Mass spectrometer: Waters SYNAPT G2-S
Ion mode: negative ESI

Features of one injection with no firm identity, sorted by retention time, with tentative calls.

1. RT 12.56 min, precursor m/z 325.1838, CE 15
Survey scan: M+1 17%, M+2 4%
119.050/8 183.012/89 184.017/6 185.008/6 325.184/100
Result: Tentatively 4-dodecan-6-ylbenzenesulfonic acid, CCCCCCC(CCCCC)c1ccc(S(=O)(=O)O)cc1 or a related isomer (C18H30O3S, [M-H]-). Class: Benzene and substituted derivatives. This scan alone may not settle the call.
Fragment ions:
- 119.050: C8H7O-
- 183.012: C8H7O3S-
- 325.184: precursor
Chance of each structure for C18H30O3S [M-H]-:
- 0.30 4-dodecan-3-ylbenzenesulfonic acid, CCCCCCCCCC(CC)c1ccc(S(=O)(=O)O)cc1
- 0.08 4-dodecan-2-ylbenzenesulfonic acid, CCCCCCCCCCC(C)c1ccc(S(=O)(=O)O)cc1
- 0.03 4-dodecan-6-ylbenzenesulfonic acid, CCCCCCC(CCCCC)c1ccc(S(=O)(=O)O)cc1
- 0.03 4-(4,6,8-trimethylnonan-3-yl)benzenesulfonic acid, CCC(c1ccc(S(=O)(=O)O)cc1)C(C)CC(C)CC(C)C
- 0.56 not listed

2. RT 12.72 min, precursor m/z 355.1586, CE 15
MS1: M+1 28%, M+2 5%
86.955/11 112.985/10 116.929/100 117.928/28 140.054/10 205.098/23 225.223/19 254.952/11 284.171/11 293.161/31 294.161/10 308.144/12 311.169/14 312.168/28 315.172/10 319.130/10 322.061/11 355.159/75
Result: Neutral losses: CO2 to 311.169.

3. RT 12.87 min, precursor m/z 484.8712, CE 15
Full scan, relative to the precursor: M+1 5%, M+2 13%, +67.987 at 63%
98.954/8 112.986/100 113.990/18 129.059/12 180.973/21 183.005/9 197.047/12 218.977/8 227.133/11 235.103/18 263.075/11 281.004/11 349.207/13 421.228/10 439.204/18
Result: Likely inorganic or metal-containing ion. This scan alone may not settle the call.

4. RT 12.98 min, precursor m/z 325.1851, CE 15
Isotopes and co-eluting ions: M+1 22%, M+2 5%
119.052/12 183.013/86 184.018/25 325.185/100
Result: Tentatively 4-dodecan-6-ylbenzenesulfonic acid, CCCCCCC(CCCCC)c1ccc(S(=O)(=O)O)cc1 or a related isomer (C18H30O3S, [M-H]-). Class: Benzene and substituted derivatives. This scan alone may not settle the call.
Fragment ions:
- 119.052: C8H7O-
- 183.013: C8H7O3S-
- 325.185: precursor
Chance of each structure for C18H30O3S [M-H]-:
- 0.30 4-dodecan-3-ylbenzenesulfonic acid, CCCCCCCCCC(CC)c1ccc(S(=O)(=O)O)cc1
- 0.08 4-dodecan-2-ylbenzenesulfonic acid, CCCCCCCCCCC(C)c1ccc(S(=O)(=O)O)cc1
- 0.03 4-dodecan-6-ylbenzenesulfonic acid, CCCCCCC(CCCCC)c1ccc(S(=O)(=O)O)cc1
- 0.03 4-(4,6,8-trimethylnonan-3-yl)benzenesulfonic acid, CCC(c1ccc(S(=O)(=O)O)cc1)C(C)CC(C)CC(C)C
- 0.56 not listed

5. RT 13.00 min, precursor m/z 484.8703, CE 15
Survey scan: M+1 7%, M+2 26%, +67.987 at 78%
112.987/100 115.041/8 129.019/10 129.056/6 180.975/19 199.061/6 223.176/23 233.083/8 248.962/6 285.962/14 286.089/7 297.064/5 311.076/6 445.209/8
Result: Likely inorganic or metal-containing ion.

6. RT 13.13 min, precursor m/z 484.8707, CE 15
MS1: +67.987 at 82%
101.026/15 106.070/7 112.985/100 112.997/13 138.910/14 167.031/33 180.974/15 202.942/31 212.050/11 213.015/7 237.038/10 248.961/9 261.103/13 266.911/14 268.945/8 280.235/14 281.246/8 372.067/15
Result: Likely salt cluster ion: C7H7O14Na4K2-. This scan alone may not settle the call.

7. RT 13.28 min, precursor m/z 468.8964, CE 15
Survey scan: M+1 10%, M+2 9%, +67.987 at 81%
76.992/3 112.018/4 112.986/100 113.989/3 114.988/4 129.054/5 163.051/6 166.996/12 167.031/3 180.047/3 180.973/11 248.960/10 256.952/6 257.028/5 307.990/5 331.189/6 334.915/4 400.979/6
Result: Likely salt cluster ion: C7H3O10F6Na3K-.

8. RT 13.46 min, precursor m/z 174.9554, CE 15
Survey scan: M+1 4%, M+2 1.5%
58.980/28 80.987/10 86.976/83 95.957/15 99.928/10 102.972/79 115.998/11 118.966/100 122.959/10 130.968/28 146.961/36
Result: Likely inorganic or metal-containing ion.

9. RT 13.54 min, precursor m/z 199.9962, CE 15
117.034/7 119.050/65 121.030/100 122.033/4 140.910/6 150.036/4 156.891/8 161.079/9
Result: Likely multiply charged ion. This ion alone may not settle the call.

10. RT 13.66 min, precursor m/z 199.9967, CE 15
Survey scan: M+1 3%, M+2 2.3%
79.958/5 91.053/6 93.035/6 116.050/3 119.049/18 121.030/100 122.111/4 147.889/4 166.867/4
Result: Likely multiply charged ion. This ion alone may not settle the call.

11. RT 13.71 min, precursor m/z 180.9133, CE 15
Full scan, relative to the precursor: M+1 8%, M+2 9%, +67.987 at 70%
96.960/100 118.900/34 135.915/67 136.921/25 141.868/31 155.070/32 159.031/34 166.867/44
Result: Likely inorganic or metal-containing ion. This scan alone may not settle the call.

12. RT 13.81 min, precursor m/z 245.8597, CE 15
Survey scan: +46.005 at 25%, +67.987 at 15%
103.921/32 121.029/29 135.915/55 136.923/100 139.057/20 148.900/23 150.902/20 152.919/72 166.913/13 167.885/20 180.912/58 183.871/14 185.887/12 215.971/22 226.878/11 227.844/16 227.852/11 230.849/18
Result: Likely inorganic or metal-containing ion. This scan alone may not settle the call.

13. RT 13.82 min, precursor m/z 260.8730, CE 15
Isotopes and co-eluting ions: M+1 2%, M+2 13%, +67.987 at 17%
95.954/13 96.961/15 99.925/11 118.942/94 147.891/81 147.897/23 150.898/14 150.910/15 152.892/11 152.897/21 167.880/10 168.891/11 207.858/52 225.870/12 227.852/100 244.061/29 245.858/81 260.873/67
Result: Likely inorganic or metal-containing ion.

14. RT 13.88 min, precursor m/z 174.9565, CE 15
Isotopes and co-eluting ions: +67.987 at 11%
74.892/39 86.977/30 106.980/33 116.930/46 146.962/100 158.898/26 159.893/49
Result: Tentative composition CH5O6P2-. Some main peaks are unassigned, so the spectrum may be mixed.

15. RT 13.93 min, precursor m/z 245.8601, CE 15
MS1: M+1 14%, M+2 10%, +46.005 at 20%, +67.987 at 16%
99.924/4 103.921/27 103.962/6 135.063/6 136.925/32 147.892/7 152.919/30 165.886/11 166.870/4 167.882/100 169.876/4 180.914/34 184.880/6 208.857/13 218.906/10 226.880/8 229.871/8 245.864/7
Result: Likely inorganic or metal-containing ion.

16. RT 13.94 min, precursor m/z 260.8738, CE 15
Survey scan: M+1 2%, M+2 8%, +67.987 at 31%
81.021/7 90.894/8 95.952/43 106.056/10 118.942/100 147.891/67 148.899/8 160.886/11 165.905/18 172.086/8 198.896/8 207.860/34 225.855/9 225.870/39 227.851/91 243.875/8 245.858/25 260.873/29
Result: Likely inorganic or metal-containing ion.

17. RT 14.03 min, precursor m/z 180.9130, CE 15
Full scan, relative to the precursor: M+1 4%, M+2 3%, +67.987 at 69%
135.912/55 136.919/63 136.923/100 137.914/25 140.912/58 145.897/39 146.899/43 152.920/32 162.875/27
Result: Likely inorganic or metal-containing ion. This scan alone may not settle the call.

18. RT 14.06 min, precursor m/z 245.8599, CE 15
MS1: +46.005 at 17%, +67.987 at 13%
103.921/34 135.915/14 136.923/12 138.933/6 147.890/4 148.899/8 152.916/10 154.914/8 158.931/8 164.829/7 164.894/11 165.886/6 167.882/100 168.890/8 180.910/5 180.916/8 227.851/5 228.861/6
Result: Likely inorganic or metal-containing ion. This scan alone may not settle the call.

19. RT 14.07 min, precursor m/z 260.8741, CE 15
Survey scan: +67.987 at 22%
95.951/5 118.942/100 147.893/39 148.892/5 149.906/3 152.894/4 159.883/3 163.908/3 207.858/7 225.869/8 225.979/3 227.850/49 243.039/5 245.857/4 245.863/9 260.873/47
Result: Likely inorganic or metal-containing ion.

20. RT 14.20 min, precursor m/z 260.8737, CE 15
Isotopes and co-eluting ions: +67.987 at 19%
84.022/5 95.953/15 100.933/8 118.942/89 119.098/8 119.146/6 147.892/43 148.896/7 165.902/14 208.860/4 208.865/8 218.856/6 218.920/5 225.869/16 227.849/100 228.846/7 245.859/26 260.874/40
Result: Likely inorganic or metal-containing ion.

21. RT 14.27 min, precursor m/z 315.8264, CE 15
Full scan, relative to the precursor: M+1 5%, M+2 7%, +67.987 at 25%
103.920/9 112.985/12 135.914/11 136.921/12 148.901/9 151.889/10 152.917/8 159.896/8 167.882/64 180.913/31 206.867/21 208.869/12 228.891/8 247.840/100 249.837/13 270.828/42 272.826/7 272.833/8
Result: Likely inorganic or metal-containing ion.

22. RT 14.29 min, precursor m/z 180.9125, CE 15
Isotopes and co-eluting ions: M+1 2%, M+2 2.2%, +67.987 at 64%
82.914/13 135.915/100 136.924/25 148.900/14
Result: Likely inorganic or metal-containing ion. This scan alone may not settle the call.

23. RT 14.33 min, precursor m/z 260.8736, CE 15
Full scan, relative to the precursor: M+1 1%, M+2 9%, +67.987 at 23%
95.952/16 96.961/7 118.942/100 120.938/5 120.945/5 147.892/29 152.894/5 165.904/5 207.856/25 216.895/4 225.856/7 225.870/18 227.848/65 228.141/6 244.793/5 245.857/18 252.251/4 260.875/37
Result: Likely inorganic or metal-containing ion.

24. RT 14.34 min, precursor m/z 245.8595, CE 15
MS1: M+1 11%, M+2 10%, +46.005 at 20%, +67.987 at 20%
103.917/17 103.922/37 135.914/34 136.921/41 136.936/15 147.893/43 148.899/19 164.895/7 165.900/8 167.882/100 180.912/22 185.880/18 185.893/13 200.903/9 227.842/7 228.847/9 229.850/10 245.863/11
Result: Likely inorganic or metal-containing ion. This scan alone may not settle the call.

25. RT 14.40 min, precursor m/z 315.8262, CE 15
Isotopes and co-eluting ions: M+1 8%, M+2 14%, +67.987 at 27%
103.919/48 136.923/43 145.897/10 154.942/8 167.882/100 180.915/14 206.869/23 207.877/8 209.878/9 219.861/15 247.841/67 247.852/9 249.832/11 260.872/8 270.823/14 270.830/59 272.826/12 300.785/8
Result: Likely inorganic or metal-containing ion. This scan alone may not settle the call.
